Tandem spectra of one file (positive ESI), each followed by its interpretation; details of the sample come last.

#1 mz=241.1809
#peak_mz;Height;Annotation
71.050;1.00;C4H7O+ loss of C10H18O2
81.071;0.43;C6H9+ loss of C8H16O3
159.117;0.42;C12H15+ loss of C2H10O3
135.117;0.33;C10H15+ loss of C4H10O3
95.086;0.31;C7H11+ loss of C7H14O3
93.070;0.29;C7H9+ loss of C7H16O3
177.128;0.24;C12H17O+ loss of C2H8O2
149.133;0.24;C11H17+ loss of C3H8O3
67.055;0.22;C5H7+ loss of C9H18O3
133.101;0.15;
107.086;0.14;C8H11+ loss of C6H14O3
131.086;0.13;C10H11+ loss of C4H14O3
241.180;0.12;C14H25O3+ (precursor)
109.102;0.11;C8H13+ loss of C6H12O3
200.237;0.11;
185.133;0.11;
171.117;0.11;C13H15+ loss of CH10O3
209.154;0.10;C13H21O2+ loss of CH4O
Result: C14H25O3+; most likely C14H24O3 as [M+H]+. No structure assigned. Eluted at 10.7 min.
Possible structures for C14H24O3 [M+H]+ (probability): methyl 12-methoxydodeca-9,11-dienoate, COC=CC=CCCCCCCCC(=O)OC, p=21% | other, p=79%

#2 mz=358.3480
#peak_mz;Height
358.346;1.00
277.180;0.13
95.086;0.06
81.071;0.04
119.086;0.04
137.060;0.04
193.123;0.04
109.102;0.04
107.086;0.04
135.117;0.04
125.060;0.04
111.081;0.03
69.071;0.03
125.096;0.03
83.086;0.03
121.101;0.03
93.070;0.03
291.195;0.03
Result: Low-mass fragments fit 135.117 C10H15+, 121.101 C9H13+, 119.086 C9H11+, 109.102 C8H13+, 107.086 C8H11+, 95.086 C7H11+, 93.070 C7H9+, 83.086 C6H11+, 81.071 C6H9+, 69.071 C5H9+. Eluted at 10.6 min.

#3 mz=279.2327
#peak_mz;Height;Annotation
149.023;1.00;
249.185;0.91;C16H25O2+ loss of C2H6
151.112;0.76;C10H15O+ loss of C8H16O
277.216;0.52;
95.086;0.40;C7H11+ loss of C11H20O2
263.201;0.39;C17H27O2+ loss of CH4
279.232;0.38;C18H31O2+ (precursor)
81.070;0.35;C6H9+ loss of C12H22O2
165.127;0.30;C11H17O+ loss of C7H14O
109.102;0.26;C8H13+ loss of C10H18O2
121.101;0.26;C9H13+ loss of C9H18O2
93.070;0.26;C7H9+ loss of C11H22O2
67.055;0.25;C5H7+
71.086;0.24;C5H11+
137.096;0.24;C9H13O+ loss of C9H18O
133.101;0.22;C10H13+ loss of C8H18O2
57.071;0.21;C4H9+
107.086;0.21;C8H11+ loss of C10H20O2
Result: Composition C18H31O2+; not identified further. Eluted at 10.6 min.

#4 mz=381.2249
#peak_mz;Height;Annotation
381.225;1.00;C19H34NaO6+ (precursor)
95.086;0.16;C7H11+
81.071;0.12;C6H9+
83.086;0.11;C6H11+
69.071;0.11;C5H9+
109.102;0.09;C8H13+
97.102;0.09;C7H13+
133.101;0.08;C10H13+
121.101;0.08;C9H13+
135.117;0.08;C10H15+
379.246;0.08;
363.214;0.07;C19H32NaO5+ loss of H2O
107.086;0.07;C8H11+
67.055;0.06;C5H7+
119.086;0.06;C9H11+
147.117;0.06;C11H15+
93.070;0.05;C7H9+
249.185;0.05;C16H25O2+ loss of C3H9NaO4
Result: Ion formula probably C19H34NaO6+. This ion alone may not settle the call. Eluted at 10.6 min.

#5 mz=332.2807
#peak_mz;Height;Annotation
83.086;1.00;C6H11+
187.133;0.88;C10H19O3+ loss of C8H19NO
251.201;0.85;C16H27O2+ loss of C2H11NO2
283.227;0.64;C17H31O3+ loss of CH7NO
95.086;0.62;C7H11+
115.112;0.55;C7H15O+
123.081;0.49;C8H11O+
155.107;0.45;C9H15O2+ loss of C9H23NO2
203.128;0.40;C10H19O4+ loss of C8H19N
125.096;0.36;C8H13O+
113.096;0.34;C7H13O+
97.102;0.26;C7H13+
81.070;0.25;C6H9+
85.102;0.24;C6H13+
121.101;0.22;C9H13+
55.055;0.21;C4H7+
109.102;0.19;C8H13+
107.086;0.18;C8H11+
Result: C18H38NO4+; most likely C18H34O4 as [M+NH4]+. No structure assigned. Eluted at 10.8 min.

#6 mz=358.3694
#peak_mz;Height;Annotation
358.368;1.00;C22H48NO2+ (precursor)
203.128;0.26;
125.096;0.19;C8H13O+
97.102;0.10;C7H13+
83.086;0.08;C6H11+
189.112;0.07;
95.086;0.07;C7H11+
81.070;0.06;C6H9+
135.081;0.06;
107.086;0.05;C8H11+
340.358;0.05;C22H46NO+ loss of H2O
185.117;0.05;
109.102;0.05;C8H13+
153.091;0.05;
111.081;0.05;C7H11O+
121.101;0.04;C9H13+
55.055;0.04;C4H7+
193.122;0.04;
Result: Ion formula probably C22H48NO2+. The call may need more than this one scan. Eluted at 10.6 min.

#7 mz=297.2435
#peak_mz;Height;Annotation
295.227;1.00;
179.143;0.51;C12H19O+ loss of C6H14O2
57.071;0.43;C4H9+
95.086;0.37;C7H11+
81.071;0.35;C6H9+
69.071;0.31;C5H9+
277.216;0.29;
83.086;0.27;C6H11+
109.102;0.26;C8H13+ loss of C10H20O3
279.233;0.26;C18H31O2+ loss of H2O
278.220;0.25;
180.147;0.23;
67.055;0.22;C5H7+
133.101;0.20;C10H13+ loss of C8H20O3
93.070;0.20;C7H9+
183.138;0.19;C11H19O2+ loss of C7H14O
121.102;0.18;C9H13+ loss of C9H20O3
107.086;0.17;C8H11+ loss of C10H22O3
Result: Composition C18H33O3+; not identified further. Eluted at 10.8 min.

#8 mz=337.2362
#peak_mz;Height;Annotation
337.235;1.00;C18H34NaO4+ (precursor)
305.211;0.03;C17H30NaO3+ loss of CH4O
109.102;0.03;C8H13+
335.220;0.03;
95.086;0.03;C7H11+
81.071;0.02;C6H9+
121.101;0.02;C9H13+
69.071;0.02;C5H9+
83.086;0.02;C6H11+
57.071;0.02;C4H9+
107.086;0.02;C8H11+
97.102;0.02;C7H13+
135.117;0.02;C10H15+
71.086;0.02;C5H11+
133.102;0.02;C10H13+
151.097;0.02;C6H15O4+ loss of C12H19Na
67.055;0.02;C5H7+
147.117;0.01;C11H15+ loss of C7H19NaO4
Result: Ion formula probably C18H34NaO4+. Eluted at 10.8 min.

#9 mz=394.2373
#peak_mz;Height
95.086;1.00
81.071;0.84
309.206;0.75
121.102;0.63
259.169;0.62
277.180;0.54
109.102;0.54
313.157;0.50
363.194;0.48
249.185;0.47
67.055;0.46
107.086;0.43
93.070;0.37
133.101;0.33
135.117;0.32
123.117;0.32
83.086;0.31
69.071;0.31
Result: Losses from the precursor: CH5N to 363.194. Low-mass fragments fit 135.117 C10H15+, 133.101 C10H13+, 123.117 C9H15+, 121.102 C9H13+, 109.102 C8H13+, 107.086 C8H11+, 95.086 C7H11+, 93.070 C7H9+, 83.086 C6H11+, 81.071 C6H9+, 69.071 C5H9+, 67.055 C5H7+. Tentative formulas, best first: C18H37NO6P+ (100% of fragment height). Eluted at 10.7 min.

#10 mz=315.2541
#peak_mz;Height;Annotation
83.086;1.00;C6H11+
95.086;0.75;C7H11+
251.201;0.60;C16H27O2+ loss of C2H8O2
123.081;0.53;C8H11O+ loss of C10H24O3
125.096;0.45;C8H13O+ loss of C10H22O3
155.107;0.43;C9H15O2+ loss of C9H20O2
115.112;0.42;C7H15O+
187.133;0.38;C10H19O3+ loss of C8H16O
81.071;0.32;C6H9+
113.096;0.32;C7H13O+
55.055;0.31;C4H7+
97.102;0.29;C7H13+
203.128;0.28;C10H19O4+ loss of C8H16
85.102;0.25;C6H13+
109.102;0.23;C8H13+
107.086;0.16;C8H11+
121.101;0.15;C9H13+ loss of C9H22O4
69.071;0.15;C5H9+
Result: C18H35O4+; most likely C18H34O4 as [M+H]+. No structure assigned. Eluted at 10.8 min.

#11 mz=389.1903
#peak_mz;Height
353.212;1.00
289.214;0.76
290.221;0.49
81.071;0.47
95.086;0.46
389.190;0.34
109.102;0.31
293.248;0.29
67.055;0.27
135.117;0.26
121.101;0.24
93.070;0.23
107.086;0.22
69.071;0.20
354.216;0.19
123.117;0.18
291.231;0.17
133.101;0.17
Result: Losses from the precursor: HCl to 353.212. Low-mass fragments fit 135.117 C10H15+, 133.101 C10H13+, 123.117 C9H15+, 121.101 C9H13+, 109.102 C8H13+, 107.086 C8H11+, 95.086 C7H11+, 93.070 C7H9+, 81.071 C6H9+, 69.071 C5H9+, 67.055 C5H7+. Eluted at 10.7 min.

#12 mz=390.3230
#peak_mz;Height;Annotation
95.086;1.00;C7H11+
323.258;0.98;C20H35O3+ loss of CH9NO2
81.071;0.98;C6H9+
241.180;0.96;
109.102;0.92;C8H13+
137.096;0.91;C9H13O+
135.117;0.80;C10H15+
83.086;0.78;C6H11+
71.050;0.72;C4H7O+
201.149;0.69;C11H21O3+ loss of C10H23NO2
107.086;0.66;C8H11+
93.070;0.66;C7H9+
121.101;0.63;C9H13+
159.117;0.57;C12H15+
133.101;0.57;C10H13+
177.128;0.56;C12H17O+
69.071;0.50;C5H9+
388.357;0.50;
Result: C21H44NO5+; most likely C21H40O5 as [M+NH4]+. No structure assigned. This scan alone may not settle the call. Eluted at 10.6 min.

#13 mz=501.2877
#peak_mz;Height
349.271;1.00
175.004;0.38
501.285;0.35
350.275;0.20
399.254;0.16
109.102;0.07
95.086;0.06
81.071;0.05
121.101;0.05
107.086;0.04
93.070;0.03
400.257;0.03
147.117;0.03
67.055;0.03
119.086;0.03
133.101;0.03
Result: Low-mass fragments fit 109.102 C8H13+, 95.086 C7H11+, 81.071 C6H9+. Eluted at 10.8 min.

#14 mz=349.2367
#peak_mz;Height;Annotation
349.235;1.00;C19H34NaO4+ (precursor)
319.190;0.26;C17H28NaO4+ loss of C2H6
287.164;0.13;
347.220;0.07;
95.086;0.07;C7H11+
81.070;0.07;C6H9+
317.211;0.05;
259.169;0.05;
109.065;0.05;C7H9O+
107.086;0.05;C8H11+
109.101;0.05;C8H13+
121.102;0.05;C9H13+
135.117;0.04;C10H15+
93.071;0.04;C7H9+
133.101;0.04;C10H13+
69.071;0.04;C5H9+
318.207;0.04;
137.096;0.03;C9H13O+
Result: Ion formula probably C19H34NaO4+. This scan alone may not settle the call. Eluted at 10.6 min.

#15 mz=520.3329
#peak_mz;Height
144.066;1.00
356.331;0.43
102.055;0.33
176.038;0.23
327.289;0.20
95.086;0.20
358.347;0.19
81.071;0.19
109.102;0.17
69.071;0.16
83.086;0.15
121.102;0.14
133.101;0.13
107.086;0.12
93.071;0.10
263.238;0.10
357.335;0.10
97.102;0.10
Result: Low-mass fragments fit 144.066 C6H10NO3+, 133.101 C10H13+, 121.102 C9H13+, 109.102 C8H13+, 107.086 C8H11+, 102.055 C4H8NO2+, 97.102 C7H13+, 95.086 C7H11+, 93.071 C7H9+, 83.086 C6H11+, 81.071 C6H9+, 69.071 C5H9+. Tentative formulas, best first: C26H50NO7S+ (100% of fragment height). Eluted at 10.7 min.

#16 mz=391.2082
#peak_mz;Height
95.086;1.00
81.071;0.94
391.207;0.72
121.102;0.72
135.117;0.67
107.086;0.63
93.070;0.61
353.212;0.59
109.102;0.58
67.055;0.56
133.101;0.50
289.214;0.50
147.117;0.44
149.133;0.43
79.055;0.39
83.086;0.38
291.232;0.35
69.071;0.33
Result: Low-mass fragments fit 149.133 C11H17+, 147.117 C11H15+, 135.117 C10H15+, 133.101 C10H13+, 121.102 C9H13+, 109.102 C8H13+, 107.086 C8H11+, 95.086 C7H11+, 93.070 C7H9+, 83.086 C6H11+, 81.071 C6H9+, 79.055 C6H7+, 69.071 C5H9+, 67.055 C5H7+. Tentative formulas, best first: C17H31N2O8+ (87% of fragment height). Eluted at 10.8 min.

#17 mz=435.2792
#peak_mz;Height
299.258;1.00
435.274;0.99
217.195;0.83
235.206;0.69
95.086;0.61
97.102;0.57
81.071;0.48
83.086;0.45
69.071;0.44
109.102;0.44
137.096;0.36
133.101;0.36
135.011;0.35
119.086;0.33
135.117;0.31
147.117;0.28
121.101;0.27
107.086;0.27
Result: Tentative formulas, best first: C22H43O6S+ (100% of fragment height). If right, neutral C22H42O6S, [M+H]+. Under C22H43O6S+: fragment formulas: 299.258 C18H35O3+, 235.206 C16H27O+, 217.195 C16H25+, 147.117 C11H15+, 137.096 C9H13O+, 135.117 C10H15+, 135.011 C4H7O3S+, 133.101 C10H13+, 121.101 C9H13+, 119.086 C9H11+, 109.102 C8H13+, 107.086 C8H11+, 97.102 C7H13+, 95.086 C7H11+, 83.086 C6H11+, 81.071 C6H9+, 69.071 C5H9+. Eluted at 10.6 min.

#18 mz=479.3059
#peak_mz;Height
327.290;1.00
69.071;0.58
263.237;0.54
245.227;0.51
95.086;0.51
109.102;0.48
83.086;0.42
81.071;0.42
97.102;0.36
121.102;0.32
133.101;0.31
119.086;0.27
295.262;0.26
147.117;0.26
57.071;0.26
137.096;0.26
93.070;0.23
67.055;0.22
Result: Tentative formulas, best first: C24H47O7S+ (100% of fragment height). If right, neutral C24H46O7S, [M+H]+. Under C24H47O7S+: fragments: 327.290 C20H39O3+, 295.262 C19H35O2+, 263.237 C18H31O+, 245.227 C18H29+, 147.117 C11H15+, 137.096 C9H13O+, 133.101 C10H13+, 121.102 C9H13+, 119.086 C9H11+, 109.102 C8H13+, 97.102 C7H13+, 95.086 C7H11+, 93.070 C7H9+, 83.086 C6H11+, 81.071 C6H9+, 69.071 C5H9+, 67.055 C5H7+, 57.071 C4H9+. Eluted at 10.8 min.

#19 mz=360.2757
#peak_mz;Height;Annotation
358.347;1.00;
297.206;0.39;C17H29O4+ loss of C2H9NO
279.196;0.38;C17H27O3+ loss of C2H11NO2
251.201;0.31;C16H27O2+ loss of C3H11NO3
311.222;0.27;C18H31O4+ loss of CH7NO
95.086;0.18;C7H11+
81.070;0.17;C6H9+
109.102;0.15;C8H13+
121.102;0.14;C9H13+
107.086;0.12;C8H11+
91.055;0.12;C7H7+
133.101;0.11;C10H13+
93.070;0.11;C7H9+
261.185;0.11;C17H25O2+ loss of C2H13NO3
223.206;0.10;C15H27O+ loss of C4H11NO4
295.191;0.10;
119.086;0.09;C9H11+
123.117;0.09;C9H15+
Result: C19H38NO5+; most likely C19H34O5 as [M+NH4]+. No structure assigned. Eluted at 10.8 min.

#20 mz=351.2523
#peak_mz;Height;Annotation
351.251;1.00;C19H36NaO4+ (precursor)
349.235;0.17;
223.131;0.06;C11H20NaO3+ loss of C8H16O
95.086;0.04;C7H11+
109.102;0.04;C8H13+
81.071;0.03;C6H9+
121.101;0.03;C9H13+
209.115;0.03;C10H18NaO3+ loss of C9H18O
107.086;0.02;C8H11+
133.101;0.02;C10H13+
69.071;0.02;C5H9+
319.227;0.02;
123.117;0.02;C9H15+
83.086;0.02;C6H11+
135.117;0.02;C10H15+
93.070;0.02;C7H9+
159.117;0.02;C12H15+ loss of C7H21NaO4
57.071;0.02;C4H9+
Result: Ion formula probably C19H36NaO4+. This ion alone may not settle the call. Eluted at 10.7 min.

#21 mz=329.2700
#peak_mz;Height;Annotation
295.227;1.00;C18H31O3+ loss of CH6O
296.230;0.99;
279.232;0.57;C18H31O2+ loss of CH6O2
187.133;0.52;C10H19O3+ loss of C9H18O
277.216;0.47;C18H29O2+ loss of CH8O2
278.220;0.44;
109.102;0.42;C8H13+
95.086;0.40;C7H11+
81.071;0.36;C6H9+
125.096;0.35;C8H13O+
123.117;0.34;C9H15+
57.071;0.32;C4H9+
97.102;0.32;C7H13+
107.086;0.32;C8H11+
67.055;0.30;C5H7+
133.101;0.28;C10H13+ loss of C9H24O4
93.070;0.28;C7H9+
83.086;0.27;C6H11+
Result: Ion formula probably C19H37O4+. Eluted at 10.7 min.

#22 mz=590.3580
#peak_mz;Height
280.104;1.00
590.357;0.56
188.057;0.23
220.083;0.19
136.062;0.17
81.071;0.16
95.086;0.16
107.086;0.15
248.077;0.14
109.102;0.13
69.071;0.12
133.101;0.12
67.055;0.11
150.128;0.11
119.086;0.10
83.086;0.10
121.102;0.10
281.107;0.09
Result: Low-mass fragments fit 150.128 C10H16N+, 133.101 C10H13+, 121.102 C9H13+, 119.086 C9H11+, 109.102 C8H13+, 107.086 C8H11+, 95.086 C7H11+, 83.086 C6H11+, 81.071 C6H9+, 69.071 C5H9+, 67.055 C5H7+. Eluted at 10.7 min.

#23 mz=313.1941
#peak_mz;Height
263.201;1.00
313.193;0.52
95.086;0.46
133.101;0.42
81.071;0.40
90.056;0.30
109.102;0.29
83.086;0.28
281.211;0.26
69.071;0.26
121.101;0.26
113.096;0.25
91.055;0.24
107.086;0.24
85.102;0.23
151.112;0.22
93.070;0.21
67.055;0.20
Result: Low-mass fragments fit 133.101 C10H13+, 121.101 C9H13+, 109.102 C8H13+, 107.086 C8H11+, 95.086 C7H11+, 93.070 C7H9+, 91.055 C7H7+, 90.056 C3H8NO2+, 85.102 C6H13+, 83.086 C6H11+, 81.071 C6H9+, 69.071 C5H9+, 67.055 C5H7+. Commonly read as 91.055 (benzyl or tropylium), though other structures fit. Eluted at 10.7 min.

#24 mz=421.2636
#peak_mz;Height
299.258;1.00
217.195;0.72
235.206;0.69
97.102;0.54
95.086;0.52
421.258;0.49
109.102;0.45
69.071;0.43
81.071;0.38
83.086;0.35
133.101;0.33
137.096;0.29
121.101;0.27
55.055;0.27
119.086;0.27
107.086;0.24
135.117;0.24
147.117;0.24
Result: Low-mass fragments fit 147.117 C11H15+, 135.117 C10H15+, 133.101 C10H13+, 121.101 C9H13+, 119.086 C9H11+, 109.102 C8H13+, 107.086 C8H11+, 97.102 C7H13+, 95.086 C7H11+, 83.086 C6H11+, 81.071 C6H9+, 69.071 C5H9+, 55.055 C4H7+. Tentative formulas, best first: C21H41O6S+ (100% of fragment height). Eluted at 10.6 min.

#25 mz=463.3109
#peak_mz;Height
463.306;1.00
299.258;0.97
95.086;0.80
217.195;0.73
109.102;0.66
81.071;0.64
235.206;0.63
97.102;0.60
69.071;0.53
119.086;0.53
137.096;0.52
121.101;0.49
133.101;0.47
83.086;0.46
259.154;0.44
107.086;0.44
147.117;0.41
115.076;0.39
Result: Low-mass fragments fit 147.117 C11H15+, 133.101 C10H13+, 121.101 C9H13+, 119.086 C9H11+, 109.102 C8H13+, 107.086 C8H11+, 97.102 C7H13+, 95.086 C7H11+, 83.086 C6H11+, 81.071 C6H9+, 69.071 C5H9+. Tentative formulas, best first: C24H47O6S+ (100% of fragment height). Eluted at 10.6 min.

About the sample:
Listed for the study as a whole: Synechococcus, environmental samples
Acquired on: Q Exactive HF-X
Preparation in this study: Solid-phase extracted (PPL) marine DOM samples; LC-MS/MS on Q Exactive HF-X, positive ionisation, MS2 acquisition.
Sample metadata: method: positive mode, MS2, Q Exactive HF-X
Data set: DOM Interlab-LCMS 2021 - lab 18
MassIVE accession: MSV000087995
